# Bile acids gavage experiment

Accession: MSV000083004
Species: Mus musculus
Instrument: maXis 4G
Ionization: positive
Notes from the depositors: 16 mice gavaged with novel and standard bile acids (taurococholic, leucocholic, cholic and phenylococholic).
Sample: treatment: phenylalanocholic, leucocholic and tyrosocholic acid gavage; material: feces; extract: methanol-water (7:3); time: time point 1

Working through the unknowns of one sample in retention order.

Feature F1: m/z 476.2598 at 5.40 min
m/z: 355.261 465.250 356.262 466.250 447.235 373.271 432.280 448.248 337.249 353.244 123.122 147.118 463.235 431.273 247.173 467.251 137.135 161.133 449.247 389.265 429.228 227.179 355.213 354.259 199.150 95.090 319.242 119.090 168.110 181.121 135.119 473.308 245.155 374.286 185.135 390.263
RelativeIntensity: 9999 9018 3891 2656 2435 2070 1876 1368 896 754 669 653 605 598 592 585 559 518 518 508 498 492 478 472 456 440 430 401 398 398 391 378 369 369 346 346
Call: Small ions: 161.133 C12H17+, 147.118 C11H15+.

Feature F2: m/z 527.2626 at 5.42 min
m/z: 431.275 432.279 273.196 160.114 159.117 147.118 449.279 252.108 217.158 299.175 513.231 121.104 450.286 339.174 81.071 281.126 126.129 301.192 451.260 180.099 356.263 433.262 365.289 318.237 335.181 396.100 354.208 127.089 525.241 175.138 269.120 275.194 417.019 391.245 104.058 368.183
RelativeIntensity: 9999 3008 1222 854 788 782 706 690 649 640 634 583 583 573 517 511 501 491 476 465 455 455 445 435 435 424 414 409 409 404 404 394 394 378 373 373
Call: Small ions: 159.117 C12H15+, 147.118 C11H15+, 126.129 C8H16N+, 81.071 C6H9+.

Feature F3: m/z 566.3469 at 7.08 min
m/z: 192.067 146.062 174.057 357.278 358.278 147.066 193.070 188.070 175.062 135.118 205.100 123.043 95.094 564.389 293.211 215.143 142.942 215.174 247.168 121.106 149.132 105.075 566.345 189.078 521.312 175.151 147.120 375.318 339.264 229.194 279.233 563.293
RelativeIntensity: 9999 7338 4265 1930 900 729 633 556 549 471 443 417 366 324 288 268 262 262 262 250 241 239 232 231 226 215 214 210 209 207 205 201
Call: Peaks explained: 357.278 C24H37O2+, 192.067 C10H10NO3+, 188.070 C11H10NO2+, 174.057 C10H8NO2+. C34H48NO6+; most likely C34H47NO6 as [M+H]+. No structure assigned. Estimated probability 0.88.
Chance of each structure for C34H47NO6 [M+H]+: CC(CCC(=O)O)C1CCC2C3C(O)CC4CC(OC(=O)CC5C(=O)Nc6ccccc65)CCC4(C)C3CCC12C (in silico): 0.17 | CC(CCC(=O)O)C1CCC2C3CC(O)C4CC(OC(=O)CC5C(=O)Nc6ccccc65)CCC4(C)C3CCC12C (in silico): 0.05 | none of these: 0.78

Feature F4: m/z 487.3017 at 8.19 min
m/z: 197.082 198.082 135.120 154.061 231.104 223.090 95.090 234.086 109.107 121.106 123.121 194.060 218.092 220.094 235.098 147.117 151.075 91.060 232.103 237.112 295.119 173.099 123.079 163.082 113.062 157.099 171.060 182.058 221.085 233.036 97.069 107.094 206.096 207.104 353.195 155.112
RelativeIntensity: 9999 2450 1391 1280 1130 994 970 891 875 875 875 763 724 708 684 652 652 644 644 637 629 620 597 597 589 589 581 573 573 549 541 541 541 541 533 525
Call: Ion formula probably C29H43O6+. Estimated probability 0.55.

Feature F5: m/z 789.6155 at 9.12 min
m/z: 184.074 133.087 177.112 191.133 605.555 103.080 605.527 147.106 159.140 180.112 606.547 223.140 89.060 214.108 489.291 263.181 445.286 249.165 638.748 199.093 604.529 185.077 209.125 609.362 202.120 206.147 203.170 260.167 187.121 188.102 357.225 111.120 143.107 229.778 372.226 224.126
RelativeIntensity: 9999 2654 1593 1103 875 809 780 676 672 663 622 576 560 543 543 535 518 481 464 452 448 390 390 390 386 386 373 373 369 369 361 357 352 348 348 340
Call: Small ions: 133.087 C6H13O3+, 89.060 C4H9O2+. Commonly read as 133.087 (polyethylene glycol unit), though other structures fit.

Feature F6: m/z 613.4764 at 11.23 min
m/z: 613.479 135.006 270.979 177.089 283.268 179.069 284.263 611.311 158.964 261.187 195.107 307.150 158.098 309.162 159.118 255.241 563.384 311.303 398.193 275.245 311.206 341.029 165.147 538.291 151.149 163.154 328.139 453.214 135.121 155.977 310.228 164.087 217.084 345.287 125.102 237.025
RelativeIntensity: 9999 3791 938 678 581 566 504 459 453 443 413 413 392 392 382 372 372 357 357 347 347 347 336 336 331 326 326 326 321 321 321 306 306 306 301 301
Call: Small ions: 159.118 C12H15+, 158.098 C11H12N+, 151.149 C11H19+.
